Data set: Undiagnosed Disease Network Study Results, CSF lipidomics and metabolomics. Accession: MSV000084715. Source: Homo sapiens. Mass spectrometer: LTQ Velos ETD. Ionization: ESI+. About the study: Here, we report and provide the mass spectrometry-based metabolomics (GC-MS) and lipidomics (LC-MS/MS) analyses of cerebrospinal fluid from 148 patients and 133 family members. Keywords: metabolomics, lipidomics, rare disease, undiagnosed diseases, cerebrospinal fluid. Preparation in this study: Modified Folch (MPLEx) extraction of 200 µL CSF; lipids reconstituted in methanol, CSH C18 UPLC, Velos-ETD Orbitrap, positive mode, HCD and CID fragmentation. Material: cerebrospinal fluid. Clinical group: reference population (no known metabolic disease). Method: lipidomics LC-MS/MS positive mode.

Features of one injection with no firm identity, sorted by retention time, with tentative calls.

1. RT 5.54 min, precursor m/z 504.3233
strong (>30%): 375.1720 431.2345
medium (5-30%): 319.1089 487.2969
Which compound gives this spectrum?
[M+NH4]+ of C29H43O4P; best candidate, uncertain: CC(C)(C)c1cc2c(c(C(C)(C)C)c1)OP(=O)(O)Oc1c(cc(C(C)(C)C)cc1C(C)(C)C)C2. Confidence 0.62.
Peak formulas, by exact mass: 319.1089 C17H20O4P+ (loss of C12H27N) | 375.1720 C21H28O4P+ (loss of C8H19N) | 431.2345 C25H36O4P+ (loss of C4H11N) | 487.2969 C29H44O4P+ (loss of NH3)
Ranked candidates for C29H43O4P [M+NH4]+: CC(C)(C)c1cc2c(c(C(C)(C)C)c1)OP(=O)(O)Oc1c(cc(C(C)(C)C)cc1C(C)(C)C)C2, p=0.62 | none of these, p=0.38

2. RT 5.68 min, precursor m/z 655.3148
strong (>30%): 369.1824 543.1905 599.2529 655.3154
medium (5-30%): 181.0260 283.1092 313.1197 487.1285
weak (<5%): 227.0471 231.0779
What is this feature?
Losses from the precursor: C4H8 to 599.2529. Formula candidates: C40H44N2NaO5+, score 0.33.

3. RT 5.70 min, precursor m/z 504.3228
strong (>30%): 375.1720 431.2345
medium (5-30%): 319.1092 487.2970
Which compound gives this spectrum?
[M+NH4]+ of C29H43O4P; best candidate, uncertain: CC(C)(C)c1cc2c(c(C(C)(C)C)c1)OP(=O)(O)Oc1c(cc(C(C)(C)C)cc1C(C)(C)C)C2. Confidence 0.62.
Peak formulas, by exact mass: 319.1092 C17H20O4P+ (loss of C12H27N) | 375.1720 C21H28O4P+ (loss of C8H19N) | 431.2345 C25H36O4P+ (loss of C4H11N) | 487.2970 C29H44O4P+ (loss of NH3)
Ranked candidates for C29H43O4P [M+NH4]+: CC(C)(C)c1cc2c(c(C(C)(C)C)c1)OP(=O)(O)Oc1c(cc(C(C)(C)C)cc1C(C)(C)C)C2, p=0.62 | none of these, p=0.38

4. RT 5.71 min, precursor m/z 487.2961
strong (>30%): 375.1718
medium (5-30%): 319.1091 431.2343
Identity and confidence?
[M+H]+ of C29H43O4P; best candidate, uncertain: CC(C)(C)c1cc2c(c(C(C)(C)C)c1)OP(=O)(O)Oc1c(cc(C(C)(C)C)cc1C(C)(C)C)C2. Confidence 0.54.
Peak formulas, by exact mass: 319.1091 C17H20O4P+ (loss of C12H24) | 375.1718 C21H28O4P+ (loss of C8H16) | 431.2343 C25H36O4P+ (loss of C4H8)
Ranked candidates for C29H43O4P [M+H]+: CC(C)(C)c1cc2c(c(C(C)(C)C)c1)OP(=O)(O)Oc1c(cc(C(C)(C)C)cc1C(C)(C)C)C2, p=0.54 | CC(C)(C)c1ccc2c(C(C)(C)C)c1Cc1c(C(C)(C)C)ccc(c1C(C)(C)C)OP(=O)(O)O2, p=0.04 | COP1(=O)Oc2c(cc(C(C)(C)C)cc2C(C)(C)C)-c2cc(C(C)(C)C)cc(C(C)(C)C)c2O1, p=0.04 | CC(C)(C)c1cc2c(c(C(C)(C)C)c1)Cc1c(cc(C(C)(C)C)cc1C(C)(C)C)OP(=O)(O)O2, p=0.04 | none of these, p=0.34

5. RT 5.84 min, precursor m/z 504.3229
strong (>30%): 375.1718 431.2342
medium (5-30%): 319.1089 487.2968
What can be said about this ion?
[M+NH4]+ of C29H43O4P; best candidate, uncertain: CC(C)(C)c1cc2c(c(C(C)(C)C)c1)OP(=O)(O)Oc1c(cc(C(C)(C)C)cc1C(C)(C)C)C2. Confidence 0.62.
Peak formulas, by exact mass: 319.1089 C17H20O4P+ (loss of C12H27N) | 375.1718 C21H28O4P+ (loss of C8H19N) | 431.2342 C25H36O4P+ (loss of C4H11N) | 487.2968 C29H44O4P+ (loss of NH3)
Ranked candidates for C29H43O4P [M+NH4]+: CC(C)(C)c1cc2c(c(C(C)(C)C)c1)OP(=O)(O)Oc1c(cc(C(C)(C)C)cc1C(C)(C)C)C2, p=0.62 | none of these, p=0.38

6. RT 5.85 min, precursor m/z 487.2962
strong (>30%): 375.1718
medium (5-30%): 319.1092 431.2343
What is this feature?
[M+H]+ of C29H43O4P; best candidate, uncertain: CC(C)(C)c1cc2c(c(C(C)(C)C)c1)OP(=O)(O)Oc1c(cc(C(C)(C)C)cc1C(C)(C)C)C2. Class: Organic phosphoric acids and derivatives. Confidence 0.54.
Peak formulas, by exact mass: 319.1092 C17H20O4P+ (loss of C12H24) | 375.1718 C21H28O4P+ (loss of C8H16) | 431.2343 C25H36O4P+ (loss of C4H8)
Ranked candidates for C29H43O4P [M+H]+: CC(C)(C)c1cc2c(c(C(C)(C)C)c1)OP(=O)(O)Oc1c(cc(C(C)(C)C)cc1C(C)(C)C)C2, p=0.54 | CC(C)(C)c1ccc2c(C(C)(C)C)c1Cc1c(C(C)(C)C)ccc(c1C(C)(C)C)OP(=O)(O)O2, p=0.04 | COP1(=O)Oc2c(cc(C(C)(C)C)cc2C(C)(C)C)-c2cc(C(C)(C)C)cc(C(C)(C)C)c2O1, p=0.04 | CC(C)(C)c1cc2c(c(C(C)(C)C)c1)Cc1c(cc(C(C)(C)C)cc1C(C)(C)C)OP(=O)(O)O2, p=0.04 | none of these, p=0.34

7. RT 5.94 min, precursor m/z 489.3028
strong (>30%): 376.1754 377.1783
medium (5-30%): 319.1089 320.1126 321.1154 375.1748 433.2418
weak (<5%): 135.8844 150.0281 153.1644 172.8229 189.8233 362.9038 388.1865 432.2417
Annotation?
Ion formula probably C29H44O4P+. The selected precursor is its M+2 isotope peak.

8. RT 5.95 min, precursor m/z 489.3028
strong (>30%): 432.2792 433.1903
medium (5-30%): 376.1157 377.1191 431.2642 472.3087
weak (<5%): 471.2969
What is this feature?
Ion formula probably C29H44O4P+. The selected precursor is its M+2 isotope peak.

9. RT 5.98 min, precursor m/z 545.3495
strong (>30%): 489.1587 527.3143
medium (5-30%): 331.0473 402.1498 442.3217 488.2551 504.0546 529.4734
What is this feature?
Ion formula probably C31H50N2O4P+. Another ion of the same compound would help confirm this. Much of the strong signal is not assigned to this ion.

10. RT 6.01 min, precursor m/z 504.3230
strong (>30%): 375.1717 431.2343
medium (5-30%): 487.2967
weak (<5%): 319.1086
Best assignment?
[M+NH4]+ of C29H43O4P; best candidate, uncertain: CC(C)(C)c1cc2c(c(C(C)(C)C)c1)OP(=O)(O)Oc1c(cc(C(C)(C)C)cc1C(C)(C)C)C2. Confidence 0.62.
Peak formulas, by exact mass: 319.1086 C17H20O4P+ (loss of C12H27N) | 375.1717 C21H28O4P+ (loss of C8H19N) | 431.2343 C25H36O4P+ (loss of C4H11N) | 487.2967 C29H44O4P+ (loss of NH3)
Ranked candidates for C29H43O4P [M+NH4]+: CC(C)(C)c1cc2c(c(C(C)(C)C)c1)OP(=O)(O)Oc1c(cc(C(C)(C)C)cc1C(C)(C)C)C2, p=0.62 | none of these, p=0.38

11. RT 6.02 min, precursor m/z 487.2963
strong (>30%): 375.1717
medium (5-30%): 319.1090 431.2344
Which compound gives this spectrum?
[M+H]+ of C29H43O4P; best candidate, uncertain: CC(C)(C)c1cc2c(c(C(C)(C)C)c1)OP(=O)(O)Oc1c(cc(C(C)(C)C)cc1C(C)(C)C)C2. Confidence 0.54.
Peak formulas, by exact mass: 319.1090 C17H20O4P+ (loss of C12H24) | 375.1717 C21H28O4P+ (loss of C8H16) | 431.2344 C25H36O4P+ (loss of C4H8)
Ranked candidates for C29H43O4P [M+H]+: CC(C)(C)c1cc2c(c(C(C)(C)C)c1)OP(=O)(O)Oc1c(cc(C(C)(C)C)cc1C(C)(C)C)C2, p=0.54 | CC(C)(C)c1ccc2c(C(C)(C)C)c1Cc1c(C(C)(C)C)ccc(c1C(C)(C)C)OP(=O)(O)O2, p=0.04 | COP1(=O)Oc2c(cc(C(C)(C)C)cc2C(C)(C)C)-c2cc(C(C)(C)C)cc(C(C)(C)C)c2O1, p=0.04 | CC(C)(C)c1cc2c(c(C(C)(C)C)c1)Cc1c(cc(C(C)(C)C)cc1C(C)(C)C)OP(=O)(O)O2, p=0.04 | none of these, p=0.34

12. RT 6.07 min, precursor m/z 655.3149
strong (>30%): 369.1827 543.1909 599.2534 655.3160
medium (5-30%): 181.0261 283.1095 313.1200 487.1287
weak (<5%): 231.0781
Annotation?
Losses from the precursor: C4H8 to 599.2534. Formula candidates: C40H44N2NaO5+, score 0.34.

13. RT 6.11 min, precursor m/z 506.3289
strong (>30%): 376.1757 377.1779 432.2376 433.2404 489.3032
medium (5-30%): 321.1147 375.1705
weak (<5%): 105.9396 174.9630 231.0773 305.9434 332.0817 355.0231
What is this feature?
Ion formula probably C29H47NO4P+. The selected precursor is its M+2 isotope peak. Confidence 0.65.

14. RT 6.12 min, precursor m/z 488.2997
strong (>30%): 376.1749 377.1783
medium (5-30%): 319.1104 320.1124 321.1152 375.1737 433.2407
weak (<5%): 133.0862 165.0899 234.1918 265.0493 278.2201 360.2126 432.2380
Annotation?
Ion formula probably C29H44O4P+. The selected precursor is its M+1 isotope peak.

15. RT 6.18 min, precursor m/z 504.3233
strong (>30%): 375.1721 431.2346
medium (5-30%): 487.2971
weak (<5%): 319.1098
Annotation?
[M+NH4]+ of C29H43O4P; best candidate, uncertain: CC(C)(C)c1cc2c(c(C(C)(C)C)c1)OP(=O)(O)Oc1c(cc(C(C)(C)C)cc1C(C)(C)C)C2. Confidence 0.62.
Peak formulas, by exact mass: 319.1098 C17H20O4P+ (loss of C12H27N) | 375.1721 C21H28O4P+ (loss of C8H19N) | 431.2346 C25H36O4P+ (loss of C4H11N) | 487.2971 C29H44O4P+ (loss of NH3)
Ranked candidates for C29H43O4P [M+NH4]+: CC(C)(C)c1cc2c(c(C(C)(C)C)c1)OP(=O)(O)Oc1c(cc(C(C)(C)C)cc1C(C)(C)C)C2, p=0.62 | none of these, p=0.38
